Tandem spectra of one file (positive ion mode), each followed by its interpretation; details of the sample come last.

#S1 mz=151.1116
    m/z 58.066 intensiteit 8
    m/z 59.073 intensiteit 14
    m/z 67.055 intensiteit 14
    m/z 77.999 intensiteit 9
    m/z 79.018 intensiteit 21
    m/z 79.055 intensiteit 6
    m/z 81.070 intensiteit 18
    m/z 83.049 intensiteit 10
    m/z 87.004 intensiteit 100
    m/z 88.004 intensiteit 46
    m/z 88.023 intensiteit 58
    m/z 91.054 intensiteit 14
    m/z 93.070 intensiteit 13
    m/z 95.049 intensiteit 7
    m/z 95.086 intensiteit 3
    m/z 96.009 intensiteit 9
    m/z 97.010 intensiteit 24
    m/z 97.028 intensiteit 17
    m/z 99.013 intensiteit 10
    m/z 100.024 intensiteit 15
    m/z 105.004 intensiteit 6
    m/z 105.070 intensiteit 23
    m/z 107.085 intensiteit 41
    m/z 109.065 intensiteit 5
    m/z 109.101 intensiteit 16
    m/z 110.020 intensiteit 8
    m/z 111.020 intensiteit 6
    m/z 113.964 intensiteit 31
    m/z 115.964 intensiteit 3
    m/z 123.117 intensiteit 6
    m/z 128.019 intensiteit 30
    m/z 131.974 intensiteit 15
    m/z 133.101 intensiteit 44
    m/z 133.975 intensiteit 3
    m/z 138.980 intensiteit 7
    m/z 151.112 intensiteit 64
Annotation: Ion formula probably C10H15O+. Some main peaks are unassigned, so the spectrum may be mixed. It comes off at 368 s.

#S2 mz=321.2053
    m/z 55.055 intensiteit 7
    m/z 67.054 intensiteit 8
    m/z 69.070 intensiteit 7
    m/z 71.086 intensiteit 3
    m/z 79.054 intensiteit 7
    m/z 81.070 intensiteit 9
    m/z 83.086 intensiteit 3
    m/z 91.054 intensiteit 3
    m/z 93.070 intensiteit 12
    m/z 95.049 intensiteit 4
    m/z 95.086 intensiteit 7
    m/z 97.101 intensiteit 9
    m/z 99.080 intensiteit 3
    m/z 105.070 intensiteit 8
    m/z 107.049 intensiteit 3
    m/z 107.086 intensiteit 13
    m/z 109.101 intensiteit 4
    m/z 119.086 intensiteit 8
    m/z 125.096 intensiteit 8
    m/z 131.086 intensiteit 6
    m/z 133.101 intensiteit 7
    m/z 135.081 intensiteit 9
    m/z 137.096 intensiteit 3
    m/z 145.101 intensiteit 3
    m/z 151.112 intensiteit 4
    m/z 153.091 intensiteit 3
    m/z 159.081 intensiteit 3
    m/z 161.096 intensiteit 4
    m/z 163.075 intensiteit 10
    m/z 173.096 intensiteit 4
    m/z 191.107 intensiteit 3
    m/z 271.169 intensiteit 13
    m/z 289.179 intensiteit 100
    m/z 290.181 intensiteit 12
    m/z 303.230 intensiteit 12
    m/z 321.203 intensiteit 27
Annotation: Ion C19H29O4+, likely [M+H]+ of C19H28O4; structure open. It comes off at 355 s.
Ranked candidates for C19H28O4 [M+H]+: CCC1=C(C=CC(=O)CCCCCCCC(=O)OC)CCC1=O: 0.34; none of these: 0.66
Annotated peaks: 55.055 C4H7+; 67.054 C5H7+; 69.070 C5H9+; 79.054 C6H7+; 81.070 C6H9+; 93.070 C7H9+; 95.086 C7H11+; 97.101 C7H13+; 105.070 C8H9+; 107.086 C8H11+; 119.086 C9H11+; 125.096 C8H13O+; 131.086 C10H11+; 133.101 C10H13+; 135.081 C9H11O+; 163.075 C10H11O2+; 271.169 C18H23O2+ (loss of CH6O2); 289.179 C18H25O3+ (loss of CH4O); 321.203 precursor

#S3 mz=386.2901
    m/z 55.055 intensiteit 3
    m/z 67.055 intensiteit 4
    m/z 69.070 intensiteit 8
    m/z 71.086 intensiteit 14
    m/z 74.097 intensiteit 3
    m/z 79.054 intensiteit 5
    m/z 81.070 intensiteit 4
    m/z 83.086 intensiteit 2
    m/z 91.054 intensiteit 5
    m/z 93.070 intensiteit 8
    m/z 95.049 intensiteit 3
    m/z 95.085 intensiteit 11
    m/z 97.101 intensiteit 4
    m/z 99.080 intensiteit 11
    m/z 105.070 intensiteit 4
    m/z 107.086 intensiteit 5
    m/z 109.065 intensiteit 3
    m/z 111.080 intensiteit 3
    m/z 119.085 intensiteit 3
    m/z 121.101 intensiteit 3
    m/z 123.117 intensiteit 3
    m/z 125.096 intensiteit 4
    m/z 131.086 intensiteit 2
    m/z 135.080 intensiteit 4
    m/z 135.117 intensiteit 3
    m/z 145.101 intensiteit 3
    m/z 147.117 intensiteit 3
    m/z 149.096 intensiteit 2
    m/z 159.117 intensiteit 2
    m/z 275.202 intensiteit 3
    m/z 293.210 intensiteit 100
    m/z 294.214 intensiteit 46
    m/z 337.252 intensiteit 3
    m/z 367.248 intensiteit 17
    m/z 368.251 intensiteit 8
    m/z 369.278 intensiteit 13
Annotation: Ion C21H40NO5+, likely [M+NH4]+ of C21H36O5; structure open. It comes off at 340 s.
Annotated peaks: 67.055 C5H7+; 69.070 C5H9+; 71.086 C5H11+; 79.054 C6H7+; 81.070 C6H9+; 91.054 C7H7+; 93.070 C7H9+; 95.085 C7H11+; 99.080 C6H11O+; 107.086 C8H11+; 125.096 C8H13O+; 293.210 C18H29O3+ (loss of C3H11NO2)

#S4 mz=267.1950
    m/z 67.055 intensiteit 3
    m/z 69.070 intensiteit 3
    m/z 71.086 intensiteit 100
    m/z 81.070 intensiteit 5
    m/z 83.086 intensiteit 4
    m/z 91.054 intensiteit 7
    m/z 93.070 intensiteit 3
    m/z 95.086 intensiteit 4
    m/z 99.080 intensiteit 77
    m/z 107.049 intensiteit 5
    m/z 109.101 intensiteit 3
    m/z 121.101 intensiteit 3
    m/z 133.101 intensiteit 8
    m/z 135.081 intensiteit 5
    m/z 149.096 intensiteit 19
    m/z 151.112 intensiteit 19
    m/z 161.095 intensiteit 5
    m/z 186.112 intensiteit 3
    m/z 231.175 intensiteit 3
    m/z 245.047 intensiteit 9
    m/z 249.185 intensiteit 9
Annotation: A weak lead: FA 16:3;O, C16H26O3, [M+H]+. It comes off at 350 s.
Annotated peaks: 71.086 C5H11+; 81.070 C6H9+; 83.086 C6H11+; 91.054 C7H7+; 99.080 C6H11O+; 107.049 C7H7O+; 133.101 C10H13+; 135.081 C9H11O+; 149.096 C10H13O+; 151.112 C10H15O+; 249.185 C16H25O2+ (loss of H2O)

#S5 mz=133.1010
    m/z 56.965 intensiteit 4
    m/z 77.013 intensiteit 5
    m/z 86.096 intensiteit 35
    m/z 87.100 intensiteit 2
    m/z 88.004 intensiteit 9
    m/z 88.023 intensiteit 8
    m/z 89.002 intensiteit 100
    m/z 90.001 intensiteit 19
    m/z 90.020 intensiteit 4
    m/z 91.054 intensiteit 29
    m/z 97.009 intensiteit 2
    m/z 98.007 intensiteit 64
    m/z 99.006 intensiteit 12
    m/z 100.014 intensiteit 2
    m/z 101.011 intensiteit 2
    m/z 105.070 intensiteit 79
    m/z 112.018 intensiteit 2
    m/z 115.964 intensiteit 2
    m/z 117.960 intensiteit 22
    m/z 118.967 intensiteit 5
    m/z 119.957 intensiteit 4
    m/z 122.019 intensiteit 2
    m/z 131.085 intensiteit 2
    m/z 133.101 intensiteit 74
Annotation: Precursor loses C2H4 to 105.070, C3H6 to 91.054. Low-mass fragments fit 105.070 C8H9+, 91.054 C7H7+. It comes off at 368 s.

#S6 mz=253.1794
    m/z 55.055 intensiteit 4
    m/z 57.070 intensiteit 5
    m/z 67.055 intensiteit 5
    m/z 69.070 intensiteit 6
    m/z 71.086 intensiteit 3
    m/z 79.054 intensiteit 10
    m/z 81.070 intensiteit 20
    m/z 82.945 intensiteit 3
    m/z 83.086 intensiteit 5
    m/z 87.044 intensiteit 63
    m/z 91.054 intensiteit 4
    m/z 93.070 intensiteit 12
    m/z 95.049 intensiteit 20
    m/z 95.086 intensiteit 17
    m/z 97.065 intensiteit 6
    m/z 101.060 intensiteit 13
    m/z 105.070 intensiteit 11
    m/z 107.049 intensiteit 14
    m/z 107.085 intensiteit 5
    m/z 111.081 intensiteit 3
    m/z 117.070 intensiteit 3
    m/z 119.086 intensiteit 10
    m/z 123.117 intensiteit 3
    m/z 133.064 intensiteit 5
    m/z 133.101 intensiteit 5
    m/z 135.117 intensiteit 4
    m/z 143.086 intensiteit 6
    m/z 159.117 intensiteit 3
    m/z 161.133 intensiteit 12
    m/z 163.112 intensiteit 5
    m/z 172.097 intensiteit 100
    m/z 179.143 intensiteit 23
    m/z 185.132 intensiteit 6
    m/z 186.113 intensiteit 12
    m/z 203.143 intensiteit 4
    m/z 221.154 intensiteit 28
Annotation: Ion C15H25O3+, likely [M+H]+ of C15H24O3; structure open. It comes off at 357 s.
Annotated peaks: 57.070 C4H9+; 67.055 C5H7+; 69.070 C5H9+; 79.054 C6H7+; 81.070 C6H9+; 83.086 C6H11+; 87.044 C4H7O2+; 91.054 C7H7+; 93.070 C7H9+; 95.049 C6H7O+; 95.086 C7H11+; 97.065 C6H9O+; 101.060 C5H9O2+; 105.070 C8H9+; 107.049 C7H7O+; 107.085 C8H11+; 119.086 C9H11+; 133.064 C9H9O+; 133.101 C10H13+; 135.117 C10H15+; 161.133 C12H17+ (loss of C3H8O3); 163.112 C11H15O+ (loss of C4H10O2); 179.143 C12H19O+ (loss of C3H6O2); 185.132 C14H17+ (loss of CH8O3); 221.154 C14H21O2+ (loss of CH4O)

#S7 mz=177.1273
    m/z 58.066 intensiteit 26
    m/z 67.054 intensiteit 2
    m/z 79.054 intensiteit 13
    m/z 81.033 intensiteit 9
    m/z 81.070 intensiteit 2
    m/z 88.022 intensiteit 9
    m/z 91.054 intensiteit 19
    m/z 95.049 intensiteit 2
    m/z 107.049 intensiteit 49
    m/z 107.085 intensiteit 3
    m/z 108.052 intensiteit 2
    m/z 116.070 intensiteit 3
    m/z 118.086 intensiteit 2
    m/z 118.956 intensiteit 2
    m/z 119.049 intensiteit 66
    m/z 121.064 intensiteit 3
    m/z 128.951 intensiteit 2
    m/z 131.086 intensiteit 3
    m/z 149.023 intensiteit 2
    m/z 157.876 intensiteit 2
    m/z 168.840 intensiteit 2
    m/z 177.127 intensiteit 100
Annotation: Ion C12H17O+, likely [M+H]+ of C12H16O; structure open. It comes off at 370 s.
Annotated peaks: 79.054 C6H7+ (loss of C6H10O); 81.033 C5H5O+ (loss of C7H12); 91.054 C7H7+ (loss of C5H10O); 107.049 C7H7O+ (loss of C5H10); 107.085 C8H11+ (loss of C4H6O); 119.049 C8H7O+ (loss of C4H10); 121.064 C8H9O+ (loss of C4H8); 131.086 C10H11+ (loss of C2H6O); 177.127 precursor

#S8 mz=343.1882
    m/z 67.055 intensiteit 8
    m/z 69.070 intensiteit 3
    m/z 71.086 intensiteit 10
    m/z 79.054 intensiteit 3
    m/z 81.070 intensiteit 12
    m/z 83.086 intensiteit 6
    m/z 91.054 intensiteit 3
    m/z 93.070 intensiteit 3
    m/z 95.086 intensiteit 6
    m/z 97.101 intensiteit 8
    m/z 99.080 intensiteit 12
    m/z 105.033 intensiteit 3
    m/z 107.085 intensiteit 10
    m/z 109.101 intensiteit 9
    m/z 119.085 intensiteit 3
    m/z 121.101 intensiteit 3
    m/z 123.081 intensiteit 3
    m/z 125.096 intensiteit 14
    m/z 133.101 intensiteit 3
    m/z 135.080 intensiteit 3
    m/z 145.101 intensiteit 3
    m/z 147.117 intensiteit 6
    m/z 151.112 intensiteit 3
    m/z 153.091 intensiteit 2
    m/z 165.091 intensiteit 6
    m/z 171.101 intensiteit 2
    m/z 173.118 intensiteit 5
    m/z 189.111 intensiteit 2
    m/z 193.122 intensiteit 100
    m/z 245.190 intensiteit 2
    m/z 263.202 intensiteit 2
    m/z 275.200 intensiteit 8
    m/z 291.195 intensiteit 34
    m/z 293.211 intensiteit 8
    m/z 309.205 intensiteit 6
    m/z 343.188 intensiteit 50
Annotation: Low-mass fragments fit 173.118 C9H17O3+, 147.117 C11H15+, 109.101 C8H13+, 107.085 C8H11+, 97.101 C7H13+, 95.086 C7H11+, 83.086 C6H11+, 81.070 C6H9+, 71.086 C5H11+, 67.055 C5H7+. Formula candidates: C21H27O4+ (92% of fragment height). It comes off at 355 s.

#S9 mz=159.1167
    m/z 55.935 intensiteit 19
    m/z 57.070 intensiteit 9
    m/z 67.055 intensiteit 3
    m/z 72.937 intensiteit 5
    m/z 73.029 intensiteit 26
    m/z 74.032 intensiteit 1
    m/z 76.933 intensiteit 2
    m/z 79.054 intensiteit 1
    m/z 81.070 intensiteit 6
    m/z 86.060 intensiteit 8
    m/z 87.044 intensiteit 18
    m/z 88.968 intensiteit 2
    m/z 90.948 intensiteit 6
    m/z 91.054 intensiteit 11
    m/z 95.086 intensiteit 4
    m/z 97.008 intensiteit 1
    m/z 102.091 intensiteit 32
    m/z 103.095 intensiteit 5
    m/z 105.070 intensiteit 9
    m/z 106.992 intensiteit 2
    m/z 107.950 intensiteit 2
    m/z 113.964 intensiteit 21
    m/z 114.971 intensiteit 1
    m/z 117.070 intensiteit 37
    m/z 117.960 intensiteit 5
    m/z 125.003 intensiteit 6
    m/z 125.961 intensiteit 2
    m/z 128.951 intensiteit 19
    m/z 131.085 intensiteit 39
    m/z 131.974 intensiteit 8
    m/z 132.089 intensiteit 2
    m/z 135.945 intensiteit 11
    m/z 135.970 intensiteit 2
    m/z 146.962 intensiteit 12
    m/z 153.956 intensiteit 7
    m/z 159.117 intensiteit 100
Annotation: Ion formula probably C12H15+. May be an in-source fragment. It comes off at 343 s.

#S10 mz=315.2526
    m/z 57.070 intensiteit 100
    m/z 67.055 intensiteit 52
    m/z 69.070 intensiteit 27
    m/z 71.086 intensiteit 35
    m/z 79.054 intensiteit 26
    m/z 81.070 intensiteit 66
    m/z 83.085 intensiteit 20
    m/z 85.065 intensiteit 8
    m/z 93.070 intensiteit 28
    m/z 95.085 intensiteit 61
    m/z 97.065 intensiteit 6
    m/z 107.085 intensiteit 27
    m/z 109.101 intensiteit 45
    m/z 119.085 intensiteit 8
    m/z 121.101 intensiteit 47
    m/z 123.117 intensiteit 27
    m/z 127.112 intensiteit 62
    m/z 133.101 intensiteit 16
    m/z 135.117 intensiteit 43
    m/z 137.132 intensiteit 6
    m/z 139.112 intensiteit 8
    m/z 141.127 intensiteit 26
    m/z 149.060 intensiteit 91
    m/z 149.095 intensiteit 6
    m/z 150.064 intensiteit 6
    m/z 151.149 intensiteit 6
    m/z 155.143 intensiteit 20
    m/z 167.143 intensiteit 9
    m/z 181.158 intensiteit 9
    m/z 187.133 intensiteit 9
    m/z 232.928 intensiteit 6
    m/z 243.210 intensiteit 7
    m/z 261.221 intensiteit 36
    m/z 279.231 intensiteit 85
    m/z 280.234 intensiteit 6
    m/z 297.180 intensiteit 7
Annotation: A weak lead: FA 18:1;O2, C18H34O4, [M+H]+. It comes off at 354 s.
Annotated peaks: 57.070 C4H9+; 67.055 C5H7+; 69.070 C5H9+; 71.086 C5H11+; 79.054 C6H7+; 81.070 C6H9+; 83.085 C6H11+; 85.065 C5H9O+; 93.070 C7H9+; 95.085 C7H11+; 97.065 C6H9O+; 107.085 C8H11+; 109.101 C8H13+; 119.085 C9H11+; 121.101 C9H13+; 123.117 C9H15+; 127.112 C8H15O+; 133.101 C10H13+; 135.117 C10H15+; 137.132 C10H17+; 139.112 C9H15O+; 141.127 C9H17O+; 149.095 C10H13O+; 155.143 C10H19O+; 167.143 C11H19O+; 181.158 C12H21O+; 187.133 C10H19O3+; 243.210 C18H27+ (loss of H8O4); 261.221 C18H29O+ (loss of 3 H2O); 279.231 C18H31O2+ (loss of 2 H2O)

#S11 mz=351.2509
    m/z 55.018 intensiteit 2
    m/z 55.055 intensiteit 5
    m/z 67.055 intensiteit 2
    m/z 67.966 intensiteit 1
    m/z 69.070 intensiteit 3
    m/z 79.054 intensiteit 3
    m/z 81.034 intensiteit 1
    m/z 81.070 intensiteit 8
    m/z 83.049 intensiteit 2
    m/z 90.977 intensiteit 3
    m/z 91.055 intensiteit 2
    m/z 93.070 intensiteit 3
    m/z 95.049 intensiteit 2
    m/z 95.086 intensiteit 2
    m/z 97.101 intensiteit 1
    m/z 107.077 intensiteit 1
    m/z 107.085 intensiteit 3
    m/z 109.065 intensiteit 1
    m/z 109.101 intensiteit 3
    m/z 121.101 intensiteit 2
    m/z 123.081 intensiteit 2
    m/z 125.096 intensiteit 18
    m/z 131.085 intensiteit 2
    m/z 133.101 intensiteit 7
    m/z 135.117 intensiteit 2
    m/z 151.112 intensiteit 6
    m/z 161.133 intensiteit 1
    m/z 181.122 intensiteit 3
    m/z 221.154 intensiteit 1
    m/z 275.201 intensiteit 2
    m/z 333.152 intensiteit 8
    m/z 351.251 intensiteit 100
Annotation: Low-mass fragments fit 135.117 C10H15+, 133.101 C10H13+, 131.085 C10H11+, 125.096 C8H13O+, 123.081 C8H11O+, 121.101 C9H13+, 109.101 C8H13+, 109.065 C7H9O+, 107.085 C8H11+, 97.101 C7H13+, 95.086 C7H11+, 93.070 C7H9+, 91.055 C7H7+, 81.070 C6H9+, 81.034 C5H5O+, 79.054 C6H7+, 69.070 C5H9+, 67.055 C5H7+, 55.055 C4H7+, 55.018 C3H3O+. It comes off at 369 s.

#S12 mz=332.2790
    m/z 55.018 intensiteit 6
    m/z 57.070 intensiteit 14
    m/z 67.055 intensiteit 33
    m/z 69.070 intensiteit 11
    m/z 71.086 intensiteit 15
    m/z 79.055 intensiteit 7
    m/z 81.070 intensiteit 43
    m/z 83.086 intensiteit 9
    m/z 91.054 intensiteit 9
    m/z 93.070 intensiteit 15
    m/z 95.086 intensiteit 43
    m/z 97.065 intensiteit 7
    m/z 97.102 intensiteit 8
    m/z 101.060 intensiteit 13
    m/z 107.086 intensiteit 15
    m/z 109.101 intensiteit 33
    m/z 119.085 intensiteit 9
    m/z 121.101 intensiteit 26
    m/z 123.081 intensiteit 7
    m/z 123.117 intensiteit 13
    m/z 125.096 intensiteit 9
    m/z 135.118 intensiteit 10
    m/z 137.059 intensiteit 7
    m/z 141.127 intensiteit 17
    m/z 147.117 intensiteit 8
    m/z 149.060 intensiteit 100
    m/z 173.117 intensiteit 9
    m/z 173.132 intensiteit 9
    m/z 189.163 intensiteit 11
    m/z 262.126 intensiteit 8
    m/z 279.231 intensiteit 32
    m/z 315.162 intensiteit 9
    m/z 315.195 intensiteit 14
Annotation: Ion C18H38NO4+, likely [M+NH4]+ of C18H34O4; structure open. It comes off at 358 s.
Annotated peaks: 55.018 C3H3O+; 57.070 C4H9+; 67.055 C5H7+; 69.070 C5H9+; 71.086 C5H11+; 79.055 C6H7+; 81.070 C6H9+; 83.086 C6H11+; 91.054 C7H7+; 93.070 C7H9+; 95.086 C7H11+; 97.065 C6H9O+; 97.102 C7H13+; 101.060 C5H9O2+; 107.086 C8H11+; 109.101 C8H13+; 119.085 C9H11+; 121.101 C9H13+; 123.081 C8H11O+; 123.117 C9H15+; 125.096 C8H13O+; 135.118 C10H15+; 137.059 C8H9O2+; 141.127 C9H17O+; 147.117 C11H15+; 173.117 C9H17O3+; 173.132 C13H17+; 279.231 C18H31O2+ (loss of 2 H2O + NH3)

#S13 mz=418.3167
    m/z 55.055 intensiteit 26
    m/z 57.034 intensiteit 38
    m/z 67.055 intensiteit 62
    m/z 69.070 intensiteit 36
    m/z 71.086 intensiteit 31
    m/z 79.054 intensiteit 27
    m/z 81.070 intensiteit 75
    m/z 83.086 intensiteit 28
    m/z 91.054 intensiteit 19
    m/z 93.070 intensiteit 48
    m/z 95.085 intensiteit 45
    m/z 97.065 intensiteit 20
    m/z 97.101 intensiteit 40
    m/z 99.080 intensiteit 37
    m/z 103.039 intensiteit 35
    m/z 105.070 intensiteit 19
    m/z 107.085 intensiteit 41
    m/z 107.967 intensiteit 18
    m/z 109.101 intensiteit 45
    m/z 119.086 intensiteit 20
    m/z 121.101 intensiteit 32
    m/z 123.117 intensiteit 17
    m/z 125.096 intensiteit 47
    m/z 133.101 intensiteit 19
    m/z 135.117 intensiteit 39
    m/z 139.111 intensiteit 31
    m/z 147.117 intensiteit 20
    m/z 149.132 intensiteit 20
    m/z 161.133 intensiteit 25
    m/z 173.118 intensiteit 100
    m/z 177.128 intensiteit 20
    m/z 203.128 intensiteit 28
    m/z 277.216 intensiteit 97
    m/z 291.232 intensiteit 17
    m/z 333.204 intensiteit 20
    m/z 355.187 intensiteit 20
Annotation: Formula candidates: C22H44NO6+ (93% of fragment height). Assuming C22H44NO6+: fragment formulas: 291.232 C19H31O2+, 203.128 C10H19O4+, 177.128 C12H17O+, 173.118 C9H17O3+, 161.133 C12H17+, 149.132 C11H17+, 147.117 C11H15+, 139.111 C9H15O+, 135.117 C10H15+, 133.101 C10H13+, 125.096 C8H13O+, 123.117 C9H15+, 121.101 C9H13+, 119.086 C9H11+, 109.101 C8H13+, 107.085 C8H11+, 105.070 C8H9+, 103.039 C4H7O3+, 99.080 C6H11O+, 97.101 C7H13+, 97.065 C6H9O+, 95.085 C7H11+, 93.070 C7H9+, 91.054 C7H7+, 83.086 C6H11+, 81.070 C6H9+, 79.054 C6H7+, 71.086 C5H11+, 69.070 C5H9+, 67.055 C5H7+, 57.034 C3H5O+, 55.055 C4H7+. It comes off at 362 s.

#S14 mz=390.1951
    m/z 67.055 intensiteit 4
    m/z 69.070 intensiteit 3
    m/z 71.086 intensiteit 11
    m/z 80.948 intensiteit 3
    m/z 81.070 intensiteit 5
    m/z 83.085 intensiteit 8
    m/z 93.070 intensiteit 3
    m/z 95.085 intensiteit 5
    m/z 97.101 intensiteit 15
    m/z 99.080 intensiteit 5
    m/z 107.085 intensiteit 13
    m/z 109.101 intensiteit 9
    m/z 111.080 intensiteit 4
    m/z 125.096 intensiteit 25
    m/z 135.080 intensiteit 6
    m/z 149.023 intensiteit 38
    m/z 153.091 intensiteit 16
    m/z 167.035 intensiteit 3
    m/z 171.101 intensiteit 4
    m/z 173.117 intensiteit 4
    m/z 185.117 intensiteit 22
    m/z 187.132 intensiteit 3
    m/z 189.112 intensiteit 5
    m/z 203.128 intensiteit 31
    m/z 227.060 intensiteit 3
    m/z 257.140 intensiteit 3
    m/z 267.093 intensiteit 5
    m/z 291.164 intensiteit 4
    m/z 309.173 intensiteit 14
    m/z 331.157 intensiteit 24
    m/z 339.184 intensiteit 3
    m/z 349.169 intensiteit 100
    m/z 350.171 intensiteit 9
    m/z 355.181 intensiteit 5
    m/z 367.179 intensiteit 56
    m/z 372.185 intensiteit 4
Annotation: Low-mass fragments fit 109.101 C8H13+, 107.085 C8H11+, 97.101 C7H13+, 95.085 C7H11+, 83.085 C6H11+, 71.086 C5H11+. It comes off at 353 s.

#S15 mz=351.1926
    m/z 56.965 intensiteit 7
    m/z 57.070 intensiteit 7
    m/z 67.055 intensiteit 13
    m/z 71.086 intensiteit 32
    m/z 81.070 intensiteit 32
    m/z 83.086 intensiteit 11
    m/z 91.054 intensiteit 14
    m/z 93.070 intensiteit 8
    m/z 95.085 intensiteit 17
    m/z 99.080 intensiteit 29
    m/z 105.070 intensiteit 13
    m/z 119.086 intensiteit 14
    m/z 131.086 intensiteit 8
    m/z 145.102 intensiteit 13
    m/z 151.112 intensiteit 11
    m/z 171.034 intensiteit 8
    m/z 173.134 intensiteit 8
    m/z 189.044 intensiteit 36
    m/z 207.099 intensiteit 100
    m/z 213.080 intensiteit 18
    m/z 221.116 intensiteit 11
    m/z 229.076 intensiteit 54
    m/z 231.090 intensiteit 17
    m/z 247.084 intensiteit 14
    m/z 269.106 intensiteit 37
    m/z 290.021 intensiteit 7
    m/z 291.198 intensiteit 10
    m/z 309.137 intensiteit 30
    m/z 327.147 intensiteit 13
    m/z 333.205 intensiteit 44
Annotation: Composition C18H32KO4+; not identified further. Another ion of the same compound would help confirm this. It comes off at 342 s.

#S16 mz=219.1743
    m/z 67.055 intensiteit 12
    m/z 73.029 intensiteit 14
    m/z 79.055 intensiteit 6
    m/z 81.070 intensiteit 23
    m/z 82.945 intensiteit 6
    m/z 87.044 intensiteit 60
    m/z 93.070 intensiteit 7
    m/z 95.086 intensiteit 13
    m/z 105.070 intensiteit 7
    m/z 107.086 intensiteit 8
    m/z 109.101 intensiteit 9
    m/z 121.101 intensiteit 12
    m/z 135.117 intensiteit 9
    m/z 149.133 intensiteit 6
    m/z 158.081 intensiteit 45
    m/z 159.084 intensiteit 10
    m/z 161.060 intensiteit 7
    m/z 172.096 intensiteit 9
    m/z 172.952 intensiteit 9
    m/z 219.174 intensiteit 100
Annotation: Composition C15H23O+; not identified further. It comes off at 369 s.

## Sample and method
Organism or sample type: Mus musculus
Acquired on: Q Exactive
Preparation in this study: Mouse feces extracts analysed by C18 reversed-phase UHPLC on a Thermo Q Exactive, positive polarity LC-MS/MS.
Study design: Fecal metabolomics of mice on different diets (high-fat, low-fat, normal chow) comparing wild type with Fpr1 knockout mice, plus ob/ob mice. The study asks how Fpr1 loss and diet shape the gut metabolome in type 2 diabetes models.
Material: feces
Medium: high-fat diet
Data set: SEED - Fpr1
